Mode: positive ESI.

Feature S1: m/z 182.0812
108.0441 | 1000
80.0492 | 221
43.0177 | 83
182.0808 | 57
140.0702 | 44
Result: Tentative composition C9H12NO3+. The call may need more than this one scan. (p = 0.67). Eluted at 333 s. Collision energy 35.
Annotated peaks: 43.0177 C2H3O+ (loss of C7H9NO2); 80.0492 C5H6N+ (loss of C4H6O3); 108.0441 C6H6NO+ (loss of C3H6O2); 140.0702 C7H10NO2+ (loss of C2H2O); 182.0808 precursor

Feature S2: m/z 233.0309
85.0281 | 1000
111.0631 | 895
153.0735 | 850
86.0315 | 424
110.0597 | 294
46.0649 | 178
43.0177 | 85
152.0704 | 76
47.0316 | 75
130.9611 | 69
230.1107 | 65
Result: Ion formula C8H10NO5S+; adduct and structure open. The selected precursor is its M+1 isotope peak. Eluted at 333 s. Collision energy 35.

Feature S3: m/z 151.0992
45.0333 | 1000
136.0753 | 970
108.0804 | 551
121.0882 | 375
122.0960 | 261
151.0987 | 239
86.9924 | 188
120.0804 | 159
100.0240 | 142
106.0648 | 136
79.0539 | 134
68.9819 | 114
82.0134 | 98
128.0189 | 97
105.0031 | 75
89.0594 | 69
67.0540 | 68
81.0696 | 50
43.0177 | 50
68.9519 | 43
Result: Losses from the precursor: CH2O to 121.0882. Fragments with one fitting formula: 136.0753 C8H10NO+, 122.0960 C8H12N+, 120.0804 C8H10N+, 108.0804 C7H10N+, 106.0648 C7H8N+, 81.0696 C6H9+, 79.0539 C6H7+. Eluted at 340 s. Collision energy 35.

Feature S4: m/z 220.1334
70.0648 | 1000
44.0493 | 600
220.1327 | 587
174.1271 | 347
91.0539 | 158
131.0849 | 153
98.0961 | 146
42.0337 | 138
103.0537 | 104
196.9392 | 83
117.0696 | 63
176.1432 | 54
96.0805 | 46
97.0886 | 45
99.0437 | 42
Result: [M+H]+ of C13H17NO2, probably Pethidinic acid, CN1CCC(C(=O)O)(c2ccccc2)CC1. Class: Piperidines. (p = 0.73). Eluted at 354 s. Collision energy 35.
Chance of each structure for C13H17NO2 [M+H]+: 73% Pethidinic acid, CN1CCC(C(=O)O)(c2ccccc2)CC1; 5% CN1CCC2(CC1)OC(=O)C1C=CC=CC12; 22% other
Annotated peaks: 42.0337 C2H4N+ (loss of C11H14O2); 44.0493 C2H6N+ (loss of C11H12O2); 70.0648 C4H8N+ (loss of C9H10O2); 91.0539 C7H7+ (loss of C6H11NO2); 96.0805 C6H10N+ (loss of C7H8O2); 98.0961 C6H12N+ (loss of C7H6O2); 99.0437 C5H7O2+ (loss of C8H11N); 103.0537 C8H7+ (loss of C5H11NO2); 117.0696 C9H9+ (loss of C4H9NO2); 131.0849 C10H11+ (loss of C3H7NO2); 174.1271 C12H16N+ (loss of CH2O2); 176.1432 C12H18N+ (loss of CO2); 220.1327 precursor

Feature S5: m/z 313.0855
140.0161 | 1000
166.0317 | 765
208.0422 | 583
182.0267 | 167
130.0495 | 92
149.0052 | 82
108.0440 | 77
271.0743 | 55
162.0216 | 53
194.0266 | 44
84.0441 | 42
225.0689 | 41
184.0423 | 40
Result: [M+H]+ of C13H16N2O5S, probably Acetaminophen mercapturate, CC(=O)Nc1ccc(O)c(SCC(NC(C)=O)C(=O)O)c1. (p = 0.73). Eluted at 367 s. Collision energy 35.
Chance of each structure for C13H16N2O5S [M+H]+: 73% Acetaminophen mercapturate, CC(=O)Nc1ccc(O)c(SCC(NC(C)=O)C(=O)O)c1; 27% other
Annotated peaks: 84.0441 C4H6NO+; 108.0440 C6H6NO+; 130.0495 C5H8NO3+ from *CC(NC(C)=O)C(=O)O; 140.0161 C6H6NOS+ (loss of C7H11NO4); 149.0052 C8H5OS+ (loss of C5H12N2O4); 162.0216 C5H8NO3S+ from *SCC(NC(C)=O)C(=O)O; 166.0317 C8H8NOS+ (loss of C5H9NO4); 182.0267 C8H8NO2S+ from *Sc1cc(NC(C)=O)ccc1O; 184.0423 C8H10NO2S+ from *Sc1cc(NC(C)=O)ccc1O; 194.0266 C9H8NO2S+ (loss of C4H9NO3); 208.0422 C10H10NO2S+ (loss of C3H7NO3); 225.0689 C10H13N2O2S+ (loss of C3H4O3); 271.0743 C11H15N2O4S+ (loss of C2H2O)

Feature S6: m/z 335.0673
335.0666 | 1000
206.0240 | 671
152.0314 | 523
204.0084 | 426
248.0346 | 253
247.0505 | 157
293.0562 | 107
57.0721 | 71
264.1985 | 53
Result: [M+Na]+ of C13H16N2O5S, probably Acetaminophen mercapturate, CC(=O)Nc1ccc(O)c(SCC(NC(C)=O)C(=O)O)c1. Class: Carboxylic acids and derivatives. (p = 0.73). Eluted at 368 s. Collision energy 35.
Chance of each structure for C13H16N2O5S [M+Na]+: 73% Acetaminophen mercapturate, CC(=O)Nc1ccc(O)c(SCC(NC(C)=O)C(=O)O)c1; 27% other
Annotated peaks: 152.0314 C5H7NNaO3+ (loss of C8H9NO2S); 204.0084 C8H7NNaO2S+ (loss of C5H9NO3); 206.0240 C8H9NNaO2S+ (loss of C5H7NO3); 247.0505 C10H12N2NaO2S+ (loss of C3H4O3); 248.0346 C10H11NNaO3S+ (loss of C3H5NO2); 293.0562 C11H14N2NaO4S+ (loss of C2H2O); 335.0666 precursor

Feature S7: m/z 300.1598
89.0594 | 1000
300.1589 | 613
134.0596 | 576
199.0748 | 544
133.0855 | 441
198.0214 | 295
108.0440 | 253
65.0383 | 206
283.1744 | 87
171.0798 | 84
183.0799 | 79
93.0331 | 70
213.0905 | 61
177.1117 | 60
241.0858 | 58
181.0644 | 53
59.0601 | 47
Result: Tentative composition C18H22NO3+. Class: Morphinans. (p = 0.66) The spectrum may be mixed. Eluted at 368 s. Collision energy 35.
Chance of each structure for C18H21NO3 [M+H]+: 28% Hydrocodone, COc1ccc2c3c1OC1C(=O)CCC4C(C2)N(C)CCC314; 5% Codeine, COc1ccc2c3c1OC1C(O)C=CC4C(C2)N(C)CCC341; 4% COC1=CCC2C3Cc4ccc(O)c5c4C2(CCN3C)C1O5; 63% other
Annotated peaks: 65.0383 C5H5+; 93.0331 C6H5O+; 108.0440 C6H6NO+ (loss of C12H16O2); 134.0596 C8H8NO+ (loss of C10H14O2); 171.0798 C12H11O+ (loss of C6H11NO2); 181.0644 C13H9O+ (loss of C5H13NO2); 183.0799 C13H11O+ (loss of C5H11NO2); 199.0748 C13H11O2+ (loss of C5H11NO); 213.0905 C14H13O2+ (loss of C4H9NO); 241.0858 C15H13O3+ (loss of C3H9N); 300.1589 precursor

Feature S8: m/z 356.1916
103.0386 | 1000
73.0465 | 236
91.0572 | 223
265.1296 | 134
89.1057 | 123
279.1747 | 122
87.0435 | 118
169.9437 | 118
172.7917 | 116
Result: Formula candidates: C14H30NO9+, score 0.58. Assuming C14H30NO9+: main product ions: 103.0386 C4H7O3+, 87.0435 C4H7O2+. Eluted at 372 s. Collision energy 35.

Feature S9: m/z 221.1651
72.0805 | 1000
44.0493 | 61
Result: Likely formula C13H20N2O ([M+H]+, ion C13H21N2O+). (p = 0.82). Eluted at 375 s. Collision energy 35.
Annotated peaks: 44.0493 C2H6N+ (loss of C11H15NO); 72.0805 C4H10N+ (loss of C9H11NO)

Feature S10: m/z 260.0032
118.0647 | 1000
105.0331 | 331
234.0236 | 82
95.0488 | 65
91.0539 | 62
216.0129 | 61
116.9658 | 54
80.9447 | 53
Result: Formula candidates: C8H11BrN3O2+, score 0.19. Eluted at 383 s. Collision energy 35.

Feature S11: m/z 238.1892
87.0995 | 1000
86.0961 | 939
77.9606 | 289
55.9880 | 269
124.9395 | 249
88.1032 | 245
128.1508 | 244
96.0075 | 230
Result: Fragments with one fitting formula: 86.0961 C5H12N+. Eluted at 384 s. Collision energy 35.

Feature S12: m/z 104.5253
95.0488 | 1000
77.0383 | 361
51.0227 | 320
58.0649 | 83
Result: Unknown. Eluted at 385 s. Collision energy 35.

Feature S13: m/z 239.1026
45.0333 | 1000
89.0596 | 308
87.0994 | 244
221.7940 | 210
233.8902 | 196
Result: Likely formula C11H14N2O4 ([M+H]+, ion C11H15N2O4+). (p = 0.72). Eluted at 385 s. Collision energy 35.
Annotated peaks: 45.0333 C2H5O+ (loss of C9H10N2O3); 89.0596 C4H9O2+ (loss of C7H6N2O2)

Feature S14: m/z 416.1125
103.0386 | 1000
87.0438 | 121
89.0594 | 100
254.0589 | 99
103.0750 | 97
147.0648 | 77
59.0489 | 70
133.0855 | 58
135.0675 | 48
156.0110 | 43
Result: Tentatively Cc1cc(NS(=O)(=O)c2ccc(NC3OC(CO)C(O)C(O)C3O)cc2)no1 (C16H21N3O8S, [M+H]+). Class: Benzene and substituted derivatives. This scan alone may not settle the call. (p = 0.57) The spectrum may be mixed. Eluted at 390 s. Collision energy 35.
Chance of each structure for C16H21N3O8S [M+H]+: 57% Cc1cc(NS(=O)(=O)c2ccc(NC3OC(CO)C(O)C(O)C3O)cc2)no1; 43% other
Annotated peaks: 59.0489 C3H7O+; 87.0438 C4H7O2+; 89.0594 C4H9O2+; 103.0386 C4H7O3+; 103.0750 C5H11O2+; 133.0855 C6H13O3+; 147.0648 C6H11O4+; 156.0110 C6H6NO2S+; 254.0589 C10H12N3O3S+ (loss of C6H10O5)

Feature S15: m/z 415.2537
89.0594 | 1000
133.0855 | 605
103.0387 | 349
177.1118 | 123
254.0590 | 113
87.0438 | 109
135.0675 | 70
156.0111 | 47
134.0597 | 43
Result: [M+H]+ of C18H38O10, probably Nonaethylene glycol, OCCOCCOCCOCCOCCOCCOCCOCCOCCO. (p = 0.79). Eluted at 392 s. Collision energy 35.
Chance of each structure for C18H38O10 [M+H]+: 79% Nonaethylene glycol, OCCOCCOCCOCCOCCOCCOCCOCCOCCO; 21% other
Annotated peaks: 87.0438 C4H7O2+; 89.0594 C4H9O2+ from *CCOCCO; 103.0387 C4H7O3+; 133.0855 C6H13O3+ from *CCOCCOCCO; 177.1118 C8H17O4+ from *CCOCCOCCOCCO

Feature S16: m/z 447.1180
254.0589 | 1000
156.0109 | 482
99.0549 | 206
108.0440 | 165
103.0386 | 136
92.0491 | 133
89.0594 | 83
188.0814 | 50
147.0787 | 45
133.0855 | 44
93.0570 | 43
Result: [M+NH4]+ of C16H19N3O9S, probably Cc1cc(N(C2OC(C(=O)O)C(O)C(O)C2O)S(=O)(=O)c2ccc(N)cc2)no1. (p = 0.71). Eluted at 393 s. Collision energy 35.
Chance of each structure for C16H19N3O9S [M+NH4]+: 71% Cc1cc(N(C2OC(C(=O)O)C(O)C(O)C2O)S(=O)(=O)c2ccc(N)cc2)no1; 29% other
Annotated peaks: 89.0594 C4H9O2+; 92.0491 C6H6N+ from *c1ccc(N)cc1; 99.0549 C4H7N2O+; 103.0386 C4H7O3+; 108.0440 C6H6NO+; 133.0855 C6H13O3+; 156.0109 C6H6NO2S+ from *S(=O)(=O)c1ccc(N)cc1; 188.0814 C10H10N3O+; 254.0589 C10H12N3O3S+ from *N(c1cc(C)on1)S(=O)(=O)c1ccc(N)cc1

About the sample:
Organism: Homo sapiens
Instrument: Thermo Orbitrap Fusion Lumos Tribrid
Study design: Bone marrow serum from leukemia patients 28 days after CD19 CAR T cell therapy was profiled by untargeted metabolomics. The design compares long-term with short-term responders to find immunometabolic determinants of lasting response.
Run details: treatment: CD19 CAR T cell therapy; time: day 28 after CAR T infusion; clinical group: leukemia, short-term responder to CD19 CAR T therapy; method: reversed-phase positive; material: bone marrow serum
Data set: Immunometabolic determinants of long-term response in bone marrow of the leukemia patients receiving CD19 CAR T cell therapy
